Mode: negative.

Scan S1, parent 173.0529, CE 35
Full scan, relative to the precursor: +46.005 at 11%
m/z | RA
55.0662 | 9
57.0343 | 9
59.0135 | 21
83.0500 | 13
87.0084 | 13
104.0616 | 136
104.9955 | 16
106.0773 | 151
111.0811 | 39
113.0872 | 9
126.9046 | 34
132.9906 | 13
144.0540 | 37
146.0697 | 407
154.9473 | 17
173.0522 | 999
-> No annotation. RT 4.5 min.

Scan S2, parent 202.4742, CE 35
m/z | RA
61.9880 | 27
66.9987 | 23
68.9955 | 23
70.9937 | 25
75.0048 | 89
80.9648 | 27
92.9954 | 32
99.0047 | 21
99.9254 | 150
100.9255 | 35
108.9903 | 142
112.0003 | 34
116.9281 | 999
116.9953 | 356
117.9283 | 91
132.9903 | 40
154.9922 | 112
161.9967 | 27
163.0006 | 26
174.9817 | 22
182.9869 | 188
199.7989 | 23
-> Reads as multiply charged ion. This ion alone may not settle the call. (p = 0.90) The spectrum may be mixed. RT 11.8 min.

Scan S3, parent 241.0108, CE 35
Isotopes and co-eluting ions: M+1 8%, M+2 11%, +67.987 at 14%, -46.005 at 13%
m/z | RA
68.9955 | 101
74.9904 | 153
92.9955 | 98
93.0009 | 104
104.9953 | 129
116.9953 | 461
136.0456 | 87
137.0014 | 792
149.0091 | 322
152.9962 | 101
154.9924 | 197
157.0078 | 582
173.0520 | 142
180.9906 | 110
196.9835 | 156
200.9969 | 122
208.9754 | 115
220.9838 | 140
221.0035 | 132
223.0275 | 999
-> The ion is C6H4F7O2-. (p = 1.00). RT 6.0 min.
Fragment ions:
68.9955 CF3-
92.9955 C3F3-
104.9953 C4F3-
116.9953 C5F3-
137.0014 C5HF4-
152.9962 C5HF4O- (CH3F3O lost)
157.0078 C5H2F5- (CH2F2O2 lost)
196.9835 C4F7O- (C2H4O lost)
221.0035 C6H3F6O2- (HF lost)

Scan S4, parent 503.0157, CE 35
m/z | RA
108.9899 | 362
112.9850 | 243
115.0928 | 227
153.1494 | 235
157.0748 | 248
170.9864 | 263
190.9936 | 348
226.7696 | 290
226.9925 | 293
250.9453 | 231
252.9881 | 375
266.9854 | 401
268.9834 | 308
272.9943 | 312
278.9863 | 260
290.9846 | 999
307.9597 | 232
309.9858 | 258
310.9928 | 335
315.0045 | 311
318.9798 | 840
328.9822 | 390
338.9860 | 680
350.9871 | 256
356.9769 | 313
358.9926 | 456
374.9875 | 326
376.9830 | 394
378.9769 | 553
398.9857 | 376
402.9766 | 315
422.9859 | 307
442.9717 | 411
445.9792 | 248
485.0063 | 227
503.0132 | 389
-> Reads as inorganic or metal-containing ion. (p = 0.65) The spectrum may be mixed. RT 10.9 min.

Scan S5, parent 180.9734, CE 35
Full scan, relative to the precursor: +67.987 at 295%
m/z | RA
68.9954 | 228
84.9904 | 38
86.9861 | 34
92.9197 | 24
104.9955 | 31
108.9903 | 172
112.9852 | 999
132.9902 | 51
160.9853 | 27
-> [M-H+HCOONa]- of C2HF3O2, probably Trifluoroacetic acid, O=C(O)C(F)(F)F. Likely class: Carboxylic acids and derivatives. This ion alone may not settle the call. (p = 0.77). RT 12.0 min.
Fragment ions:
68.9954 CF3-
112.9852 C2F3O2- (CHNaO2 lost)

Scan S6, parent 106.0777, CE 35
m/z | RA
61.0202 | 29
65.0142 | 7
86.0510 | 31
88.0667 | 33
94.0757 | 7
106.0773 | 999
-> Precursor loses H2O to 88.0667, C2H7N to 61.0202. RT 4.5 min.

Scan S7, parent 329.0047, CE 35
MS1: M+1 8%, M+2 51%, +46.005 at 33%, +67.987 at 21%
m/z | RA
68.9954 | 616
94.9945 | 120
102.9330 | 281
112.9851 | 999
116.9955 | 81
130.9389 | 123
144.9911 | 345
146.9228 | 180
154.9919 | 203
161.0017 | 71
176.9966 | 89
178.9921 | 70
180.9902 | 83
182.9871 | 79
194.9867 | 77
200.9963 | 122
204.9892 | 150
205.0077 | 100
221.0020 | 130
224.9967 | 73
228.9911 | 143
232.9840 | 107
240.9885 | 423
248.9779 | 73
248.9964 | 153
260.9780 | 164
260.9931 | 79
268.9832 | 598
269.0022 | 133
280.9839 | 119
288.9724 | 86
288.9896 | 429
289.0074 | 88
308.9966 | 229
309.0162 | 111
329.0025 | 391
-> Precursor loses HF to 308.9966, C2H4O2 to 268.9832. RT 7.4 min.

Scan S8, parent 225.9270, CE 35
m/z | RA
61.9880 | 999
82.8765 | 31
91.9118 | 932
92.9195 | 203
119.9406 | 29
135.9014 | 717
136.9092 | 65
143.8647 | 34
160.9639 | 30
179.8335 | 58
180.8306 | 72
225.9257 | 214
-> Reads as inorganic or metal-containing ion. (p = 0.65). RT 12.4 min.

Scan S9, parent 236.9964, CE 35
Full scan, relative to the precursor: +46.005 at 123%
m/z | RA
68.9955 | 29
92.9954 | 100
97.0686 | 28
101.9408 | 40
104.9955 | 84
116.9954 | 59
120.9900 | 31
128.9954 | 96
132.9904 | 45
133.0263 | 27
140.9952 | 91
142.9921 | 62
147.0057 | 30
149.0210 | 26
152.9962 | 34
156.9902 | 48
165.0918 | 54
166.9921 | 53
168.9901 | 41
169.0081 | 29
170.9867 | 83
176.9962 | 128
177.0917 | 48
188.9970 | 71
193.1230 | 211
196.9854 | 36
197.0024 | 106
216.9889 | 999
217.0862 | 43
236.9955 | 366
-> Precursor loses HF to 216.9889. RT 7.3 min.

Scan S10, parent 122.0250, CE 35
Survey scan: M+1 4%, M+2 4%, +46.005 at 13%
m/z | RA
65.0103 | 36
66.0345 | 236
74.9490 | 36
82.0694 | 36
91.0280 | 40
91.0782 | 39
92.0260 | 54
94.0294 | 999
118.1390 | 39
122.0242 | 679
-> Ranked ion formulas (unconfirmed): C6H4NO2- 0.95. Top candidate: [M-H]- of C6H5NO2. Under C6H4NO2-: peaks explained: 94.0294 C5H4NO-, 66.0345 C4H4N-. Precursor loses CO to 94.0294. RT 4.7 min.

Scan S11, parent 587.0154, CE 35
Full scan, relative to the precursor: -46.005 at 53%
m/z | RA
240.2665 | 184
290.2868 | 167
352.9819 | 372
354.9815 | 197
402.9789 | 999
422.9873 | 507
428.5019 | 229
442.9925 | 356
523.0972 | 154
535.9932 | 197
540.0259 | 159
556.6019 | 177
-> Reads as inorganic or metal-containing ion. A better scan would help confirm this. (p = 0.78). RT 10.9 min.

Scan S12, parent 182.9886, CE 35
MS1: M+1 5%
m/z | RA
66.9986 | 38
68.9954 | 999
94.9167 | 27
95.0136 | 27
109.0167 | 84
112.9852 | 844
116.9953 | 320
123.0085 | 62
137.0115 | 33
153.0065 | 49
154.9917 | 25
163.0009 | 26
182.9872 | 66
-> Best ion formula, uncertain: C3HF6O2-. This spectrum alone may not be enough to confirm it. (p = 0.77). RT 6.8 min.
Fragment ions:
68.9954 CF3-
112.9852 C2F3O2- (CHF3 lost)
182.9872 C3HF6O2- precursor

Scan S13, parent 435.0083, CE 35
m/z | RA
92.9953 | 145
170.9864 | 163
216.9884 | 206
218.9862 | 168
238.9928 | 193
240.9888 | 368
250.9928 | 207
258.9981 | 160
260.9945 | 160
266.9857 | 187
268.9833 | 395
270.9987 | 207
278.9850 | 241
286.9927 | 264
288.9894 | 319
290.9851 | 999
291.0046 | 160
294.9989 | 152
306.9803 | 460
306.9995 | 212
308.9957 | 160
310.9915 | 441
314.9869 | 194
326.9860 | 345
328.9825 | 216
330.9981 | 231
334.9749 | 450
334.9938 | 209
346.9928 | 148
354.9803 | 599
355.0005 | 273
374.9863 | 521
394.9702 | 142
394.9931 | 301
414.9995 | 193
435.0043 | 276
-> Precursor loses C2H4O2 to 374.9863. The spectrum may be mixed. RT 8.2 min.

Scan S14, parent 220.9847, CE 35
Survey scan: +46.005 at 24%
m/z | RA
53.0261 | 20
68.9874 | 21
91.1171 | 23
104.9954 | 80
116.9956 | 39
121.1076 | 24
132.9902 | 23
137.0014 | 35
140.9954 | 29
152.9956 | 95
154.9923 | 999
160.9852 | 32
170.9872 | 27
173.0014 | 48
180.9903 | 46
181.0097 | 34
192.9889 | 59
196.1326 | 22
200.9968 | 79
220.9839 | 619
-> Best ion formula, uncertain: C6F7O-. (p = 0.80). RT 7.6 min.
Fragment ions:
104.9954 C4F3-
154.9923 C5F5- (CF2O lost)
192.9889 C5F7- (CO lost)
220.9839 C6F7O- precursor

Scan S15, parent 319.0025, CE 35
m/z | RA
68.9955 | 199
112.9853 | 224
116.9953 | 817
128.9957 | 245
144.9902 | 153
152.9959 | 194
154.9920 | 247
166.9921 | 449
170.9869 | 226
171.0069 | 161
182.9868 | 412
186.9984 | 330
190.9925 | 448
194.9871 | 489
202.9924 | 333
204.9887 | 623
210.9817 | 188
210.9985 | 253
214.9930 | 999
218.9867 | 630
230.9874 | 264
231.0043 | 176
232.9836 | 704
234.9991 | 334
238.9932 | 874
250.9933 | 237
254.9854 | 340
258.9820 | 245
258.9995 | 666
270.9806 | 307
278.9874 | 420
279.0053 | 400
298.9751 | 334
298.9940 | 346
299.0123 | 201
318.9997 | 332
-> Precursor loses HF to 298.9940, CH2O2 + H2O to 254.9854. The spectrum may be mixed. RT 7.5 min.

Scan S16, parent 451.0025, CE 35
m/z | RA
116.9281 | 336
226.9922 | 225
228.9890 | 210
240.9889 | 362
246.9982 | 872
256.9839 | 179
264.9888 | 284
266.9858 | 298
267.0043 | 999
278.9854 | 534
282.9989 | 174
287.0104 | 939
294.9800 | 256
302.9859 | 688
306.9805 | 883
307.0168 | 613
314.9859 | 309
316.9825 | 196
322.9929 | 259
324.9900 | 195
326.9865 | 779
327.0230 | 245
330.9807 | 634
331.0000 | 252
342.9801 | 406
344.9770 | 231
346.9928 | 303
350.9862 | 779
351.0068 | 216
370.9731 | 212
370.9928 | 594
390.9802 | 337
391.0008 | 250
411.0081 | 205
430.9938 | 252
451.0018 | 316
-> Precursor loses C2H4O2 to 390.9802. The spectrum may be mixed. RT 8.2 min.

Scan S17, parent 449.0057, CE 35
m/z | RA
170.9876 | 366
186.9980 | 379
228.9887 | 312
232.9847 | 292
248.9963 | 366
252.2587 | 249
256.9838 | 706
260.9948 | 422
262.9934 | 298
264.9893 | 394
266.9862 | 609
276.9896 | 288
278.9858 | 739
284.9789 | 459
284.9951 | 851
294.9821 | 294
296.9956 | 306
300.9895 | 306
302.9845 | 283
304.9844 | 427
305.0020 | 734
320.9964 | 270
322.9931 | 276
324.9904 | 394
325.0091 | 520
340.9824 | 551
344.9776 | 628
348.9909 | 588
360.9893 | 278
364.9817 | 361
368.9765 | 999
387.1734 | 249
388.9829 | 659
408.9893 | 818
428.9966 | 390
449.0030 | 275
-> Precursor loses HF to 428.9966, C2H4O2 to 388.9829. The spectrum may be mixed. RT 10.3 min.

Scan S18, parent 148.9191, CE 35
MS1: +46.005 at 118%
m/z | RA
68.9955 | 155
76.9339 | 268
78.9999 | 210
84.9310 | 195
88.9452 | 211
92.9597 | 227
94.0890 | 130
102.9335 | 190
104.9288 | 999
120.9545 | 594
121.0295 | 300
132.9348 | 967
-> Reads as inorganic or metal-containing ion. (p = 0.80). RT 12.1 min.

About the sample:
Source: Homo sapiens
Mass spectrometer: Thermo Orbitrap Fusion Lumos Tribrid
Preparation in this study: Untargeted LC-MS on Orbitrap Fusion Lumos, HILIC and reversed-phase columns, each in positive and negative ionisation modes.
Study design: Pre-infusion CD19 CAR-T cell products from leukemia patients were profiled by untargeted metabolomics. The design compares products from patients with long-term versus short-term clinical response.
Run details: method: reversed-phase negative mode; clinical group: leukemia; material: pre-infusion CD19 CAR-T cells; sample source: CAR-T cells
Title: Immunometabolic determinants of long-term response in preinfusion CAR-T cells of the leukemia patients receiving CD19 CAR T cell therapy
